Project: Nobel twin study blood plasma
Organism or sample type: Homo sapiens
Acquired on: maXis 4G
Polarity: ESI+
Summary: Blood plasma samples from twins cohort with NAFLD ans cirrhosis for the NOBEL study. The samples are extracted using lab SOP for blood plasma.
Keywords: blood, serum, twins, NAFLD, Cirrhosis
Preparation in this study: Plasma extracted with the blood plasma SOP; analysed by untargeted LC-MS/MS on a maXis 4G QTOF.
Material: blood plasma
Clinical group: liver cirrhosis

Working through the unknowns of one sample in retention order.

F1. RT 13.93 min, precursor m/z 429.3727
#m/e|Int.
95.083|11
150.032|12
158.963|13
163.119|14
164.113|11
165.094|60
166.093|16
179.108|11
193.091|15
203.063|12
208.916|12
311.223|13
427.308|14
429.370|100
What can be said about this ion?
Best ion formula, uncertain: C29H49O2+. Some main peaks are unassigned, so the spectrum may be mixed.

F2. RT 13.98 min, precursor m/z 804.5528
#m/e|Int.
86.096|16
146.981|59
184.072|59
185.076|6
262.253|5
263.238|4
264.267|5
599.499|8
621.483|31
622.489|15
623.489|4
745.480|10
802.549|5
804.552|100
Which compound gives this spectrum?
Tentatively the lipid PC 38:7 (C46H78NO8P, [M+H]+).
Assigned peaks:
  86.096 = C5H12N+
  184.072 = C5H15NO4P+
  262.253 = C18H32N+
  264.267 = C18H34N+
  599.499 = C39H67O4+
  745.480 = C43H70O8P+ loss of C3H9N
  804.552 = C46H79NO8P+ (precursor)

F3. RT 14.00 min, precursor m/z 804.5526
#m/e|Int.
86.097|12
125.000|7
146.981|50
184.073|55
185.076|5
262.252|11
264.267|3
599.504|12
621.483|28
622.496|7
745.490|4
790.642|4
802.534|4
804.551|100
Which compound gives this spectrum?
Probably PC 38:7, C46H78NO8P, as [M+H]+.
Assigned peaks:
  86.097 = C5H12N+
  125.000 = C2H6O4P+
  184.073 = C5H15NO4P+
  262.252 = C18H32N+
  264.267 = C18H34N+
  599.504 = C42H65NO+•
  622.496 = C44H64NO+
  804.551 = C46H79NO8P+ (precursor)

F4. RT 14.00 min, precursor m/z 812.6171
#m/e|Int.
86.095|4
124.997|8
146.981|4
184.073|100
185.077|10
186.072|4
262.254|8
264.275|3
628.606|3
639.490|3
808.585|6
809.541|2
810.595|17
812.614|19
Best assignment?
Likely formula C46H86NO8P ([M+H]+, ion C46H87NO8P+). Class: Glycerophospholipids.
Assigned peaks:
  184.073 = C5H15NO4P+
  812.614 = C46H87NO8P+ (precursor)

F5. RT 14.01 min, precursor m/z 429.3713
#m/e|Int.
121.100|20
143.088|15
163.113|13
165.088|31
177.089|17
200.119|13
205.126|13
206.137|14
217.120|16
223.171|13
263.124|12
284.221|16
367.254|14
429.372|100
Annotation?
Composition C29H49O2+; not identified further. A better scan would help confirm this.

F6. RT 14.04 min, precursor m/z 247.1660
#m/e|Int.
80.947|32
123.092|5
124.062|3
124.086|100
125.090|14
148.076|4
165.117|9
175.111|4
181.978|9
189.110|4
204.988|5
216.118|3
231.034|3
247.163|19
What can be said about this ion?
Composition C12H19N6+; not identified further. A better scan would help confirm this.
Assigned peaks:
  123.092 = C7H11N2+
  124.086 = C6H10N3+
  247.163 = C12H19N6+ (precursor)

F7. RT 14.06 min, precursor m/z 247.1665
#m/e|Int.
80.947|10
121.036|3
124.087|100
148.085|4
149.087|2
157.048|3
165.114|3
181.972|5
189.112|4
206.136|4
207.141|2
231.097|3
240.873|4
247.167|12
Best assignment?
Best ion formula, uncertain: C12H19N6+. A better scan would help confirm this.
Assigned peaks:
  124.087 = C6H10N3+
  247.167 = C12H19N6+ (precursor)

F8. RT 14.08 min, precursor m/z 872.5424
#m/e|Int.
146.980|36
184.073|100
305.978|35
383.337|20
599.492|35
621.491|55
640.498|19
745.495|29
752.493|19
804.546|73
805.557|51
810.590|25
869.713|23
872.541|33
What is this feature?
Best ion formula, uncertain: C47H80NNaO10P+. This ion alone may not settle the call.
Assigned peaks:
  146.980 = C3HNO6+•
  745.495 = C38H75NaO10P+
  805.557 = C46H80NO8P+•
  872.541 = C47H80NNaO10P+ (precursor)
